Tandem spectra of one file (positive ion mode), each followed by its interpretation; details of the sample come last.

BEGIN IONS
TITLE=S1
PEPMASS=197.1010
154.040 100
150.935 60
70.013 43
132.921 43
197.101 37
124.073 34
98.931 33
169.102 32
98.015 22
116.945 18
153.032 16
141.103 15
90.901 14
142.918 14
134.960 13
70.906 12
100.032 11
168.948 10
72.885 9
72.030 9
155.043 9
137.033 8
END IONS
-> No confident match or formula. Eluted at 123 s.

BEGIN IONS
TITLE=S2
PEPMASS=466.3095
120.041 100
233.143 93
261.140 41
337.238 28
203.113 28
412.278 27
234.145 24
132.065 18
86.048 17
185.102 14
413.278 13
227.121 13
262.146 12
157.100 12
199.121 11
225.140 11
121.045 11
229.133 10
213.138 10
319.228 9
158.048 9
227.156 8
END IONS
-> Neutral losses: 3 H2O to 412.278. Fragments with one fitting formula: 132.065 C5H10NO3+. Eluted at 211 s.

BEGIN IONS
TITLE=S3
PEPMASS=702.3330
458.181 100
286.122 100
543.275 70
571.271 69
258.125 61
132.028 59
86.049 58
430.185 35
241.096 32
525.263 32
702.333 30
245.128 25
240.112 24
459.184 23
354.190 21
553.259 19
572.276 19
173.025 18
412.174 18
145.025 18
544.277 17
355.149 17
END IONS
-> Not annotated. Eluted at 164 s.

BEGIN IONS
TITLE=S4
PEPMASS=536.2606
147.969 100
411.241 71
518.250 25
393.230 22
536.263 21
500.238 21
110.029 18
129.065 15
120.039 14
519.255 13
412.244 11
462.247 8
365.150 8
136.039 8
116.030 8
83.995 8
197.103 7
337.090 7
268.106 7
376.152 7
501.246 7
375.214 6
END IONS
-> Formula candidates: C30H38N3O4S+, score 0.21. Neutral losses: H2O to 518.250, 2 H2O to 500.238. Eluted at 208 s.

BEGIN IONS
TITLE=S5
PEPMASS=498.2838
337.240 100 C20H33O4+
462.262 87 C22H41NO7P+ (2 H2O lost)
125.983 57 C4NO4+
463.265 45
319.227 43 C20H31O3+
227.120 37
209.107 33
208.038 29
199.121 25
159.085 24
213.139 24
338.242 23
241.171 17
227.155 13
320.233 13
211.121 12
228.122 12
145.066 12
295.227 12 C18H31O3+
133.065 11 C9H9O+
161.099 11
187.119 11
END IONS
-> Tentatively the lipid LPS 16:0 (C22H44NO9P, [M+H]+). The call may need more than this one scan. Eluted at 217 s.

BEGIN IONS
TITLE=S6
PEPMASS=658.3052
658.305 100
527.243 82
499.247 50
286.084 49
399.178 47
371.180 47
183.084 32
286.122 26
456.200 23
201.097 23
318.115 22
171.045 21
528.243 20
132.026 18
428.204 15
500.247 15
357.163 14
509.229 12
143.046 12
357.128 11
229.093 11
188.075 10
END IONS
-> Formula candidates: C33H49NNaO9S+, score 0.09. Eluted at 99 s.

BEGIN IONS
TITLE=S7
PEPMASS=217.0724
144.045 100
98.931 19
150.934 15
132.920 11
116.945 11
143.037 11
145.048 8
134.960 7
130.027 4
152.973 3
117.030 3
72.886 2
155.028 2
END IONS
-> Formula candidates: C10H9N4O2+, score 0.09. Eluted at 95 s.

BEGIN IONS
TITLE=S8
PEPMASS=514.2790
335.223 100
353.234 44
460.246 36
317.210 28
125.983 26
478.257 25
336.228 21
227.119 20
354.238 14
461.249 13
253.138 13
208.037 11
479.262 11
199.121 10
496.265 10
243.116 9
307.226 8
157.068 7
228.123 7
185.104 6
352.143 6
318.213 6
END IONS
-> Formula candidates: C25H44N3O4S2+, score 0.09. Neutral losses: H2O to 496.265, 2 H2O to 478.257, 3 H2O to 460.246. Eluted at 207 s.

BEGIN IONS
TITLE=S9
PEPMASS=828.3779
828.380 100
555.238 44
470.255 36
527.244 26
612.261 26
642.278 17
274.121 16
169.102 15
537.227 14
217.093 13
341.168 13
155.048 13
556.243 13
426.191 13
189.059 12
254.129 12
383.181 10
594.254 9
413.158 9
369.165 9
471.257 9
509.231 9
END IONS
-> Fragments with one fitting formula: 169.102 C13H13+. Eluted at 138 s.

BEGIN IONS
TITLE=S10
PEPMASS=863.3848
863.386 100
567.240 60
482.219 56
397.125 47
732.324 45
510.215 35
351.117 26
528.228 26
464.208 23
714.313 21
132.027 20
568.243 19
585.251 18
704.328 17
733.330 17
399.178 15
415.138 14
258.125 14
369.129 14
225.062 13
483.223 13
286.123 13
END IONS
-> Not annotated. Eluted at 172 s.

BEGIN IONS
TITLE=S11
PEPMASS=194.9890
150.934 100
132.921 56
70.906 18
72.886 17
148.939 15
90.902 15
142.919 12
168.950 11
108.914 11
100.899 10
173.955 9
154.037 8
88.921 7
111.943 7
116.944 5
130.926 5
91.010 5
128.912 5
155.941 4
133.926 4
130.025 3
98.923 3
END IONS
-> Likely inorganic or metal-containing ion. Eluted at 51 s.

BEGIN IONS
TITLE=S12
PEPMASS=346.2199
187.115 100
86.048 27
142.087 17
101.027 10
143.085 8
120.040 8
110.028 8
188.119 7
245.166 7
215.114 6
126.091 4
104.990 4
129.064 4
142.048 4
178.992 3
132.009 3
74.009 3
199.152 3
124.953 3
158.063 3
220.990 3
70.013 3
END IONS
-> Fragments with one fitting formula: 143.085 C11H11+, 142.087 C7H12NO2+. Eluted at 193 s.

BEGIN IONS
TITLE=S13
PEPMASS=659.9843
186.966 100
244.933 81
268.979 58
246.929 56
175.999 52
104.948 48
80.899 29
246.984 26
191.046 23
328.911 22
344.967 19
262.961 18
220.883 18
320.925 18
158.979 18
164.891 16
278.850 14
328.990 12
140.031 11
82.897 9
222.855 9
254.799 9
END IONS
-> Likely inorganic or metal-containing ion. This scan alone may not settle the call. Eluted at 13 s.

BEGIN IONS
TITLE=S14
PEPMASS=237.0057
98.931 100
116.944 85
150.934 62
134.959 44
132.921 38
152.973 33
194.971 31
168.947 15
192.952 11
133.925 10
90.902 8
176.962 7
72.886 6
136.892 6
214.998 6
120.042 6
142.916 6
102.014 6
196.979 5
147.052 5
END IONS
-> Likely inorganic or metal-containing ion. Eluted at 118 s.

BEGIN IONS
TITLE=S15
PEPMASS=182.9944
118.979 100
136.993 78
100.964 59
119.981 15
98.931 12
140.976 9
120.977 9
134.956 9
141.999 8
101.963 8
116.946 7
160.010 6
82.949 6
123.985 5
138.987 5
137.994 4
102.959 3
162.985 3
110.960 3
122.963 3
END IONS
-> Likely inorganic or metal-containing ion. Eluted at 12 s.

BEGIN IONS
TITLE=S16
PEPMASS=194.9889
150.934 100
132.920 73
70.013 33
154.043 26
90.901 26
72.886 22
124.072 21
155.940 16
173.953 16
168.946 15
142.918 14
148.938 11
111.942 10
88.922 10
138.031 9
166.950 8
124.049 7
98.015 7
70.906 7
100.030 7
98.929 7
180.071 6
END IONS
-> Likely inorganic or metal-containing ion. Eluted at 130 s.

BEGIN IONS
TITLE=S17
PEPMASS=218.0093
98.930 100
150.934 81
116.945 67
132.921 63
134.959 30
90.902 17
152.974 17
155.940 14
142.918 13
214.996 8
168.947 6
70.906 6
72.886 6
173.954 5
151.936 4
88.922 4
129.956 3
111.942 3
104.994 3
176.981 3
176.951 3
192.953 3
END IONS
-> Likely inorganic or metal-containing ion. Eluted at 11 s.

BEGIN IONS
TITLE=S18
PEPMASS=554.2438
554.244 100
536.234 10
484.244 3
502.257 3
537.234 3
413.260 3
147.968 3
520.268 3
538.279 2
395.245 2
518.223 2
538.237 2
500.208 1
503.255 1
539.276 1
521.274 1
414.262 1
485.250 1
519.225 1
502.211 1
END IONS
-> Neutral losses: H2O to 536.234, 2 H2O to 518.223, 3 H2O to 500.208. Eluted at 221 s.

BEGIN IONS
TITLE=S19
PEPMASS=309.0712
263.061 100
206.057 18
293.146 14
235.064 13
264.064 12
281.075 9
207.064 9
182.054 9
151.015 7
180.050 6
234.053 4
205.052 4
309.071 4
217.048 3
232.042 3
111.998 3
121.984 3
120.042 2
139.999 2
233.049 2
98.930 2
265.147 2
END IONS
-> Formula candidates: C14H11F2N2O4+, score 0.70. If right, neutral C14H10F2N2O4, [M+H]+. Assuming C14H11F2N2O4+: assigned ions: 281.075 C13H11F2N2O3+, 263.061 C13H9F2N2O2+, 207.064 C11H11O4+. Eluted at 210 s.

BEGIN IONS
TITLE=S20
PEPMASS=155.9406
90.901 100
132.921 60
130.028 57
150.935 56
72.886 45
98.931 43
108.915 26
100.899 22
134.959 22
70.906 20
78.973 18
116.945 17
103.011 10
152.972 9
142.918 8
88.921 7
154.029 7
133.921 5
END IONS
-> Likely inorganic or metal-containing ion. Eluted at 56 s.

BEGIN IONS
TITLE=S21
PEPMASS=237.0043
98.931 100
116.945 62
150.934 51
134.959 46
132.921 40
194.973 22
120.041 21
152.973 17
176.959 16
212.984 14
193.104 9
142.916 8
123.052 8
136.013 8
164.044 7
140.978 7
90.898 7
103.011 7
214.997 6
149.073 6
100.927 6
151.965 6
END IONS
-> Likely inorganic or metal-containing ion. Eluted at 75 s.

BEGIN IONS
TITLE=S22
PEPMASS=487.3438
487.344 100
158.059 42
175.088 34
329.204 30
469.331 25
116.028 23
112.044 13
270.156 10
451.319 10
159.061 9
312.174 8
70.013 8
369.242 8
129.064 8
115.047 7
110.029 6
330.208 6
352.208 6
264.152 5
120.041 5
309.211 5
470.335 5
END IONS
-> Neutral losses: H2O to 469.331, 2 H2O to 451.319. Eluted at 202 s.

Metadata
Organism or sample type: Photobacterium galatheae
Acquired on: impact HD
Study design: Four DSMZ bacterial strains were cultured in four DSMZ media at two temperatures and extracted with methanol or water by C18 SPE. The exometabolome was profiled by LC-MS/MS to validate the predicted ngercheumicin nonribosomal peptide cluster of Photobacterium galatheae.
Extract: methanol
Setting: growth temperature 28 C
Strain: DSM 100496
Medium: DSMZ medium 514
Dataset: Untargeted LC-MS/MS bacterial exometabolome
Tags: Natural products
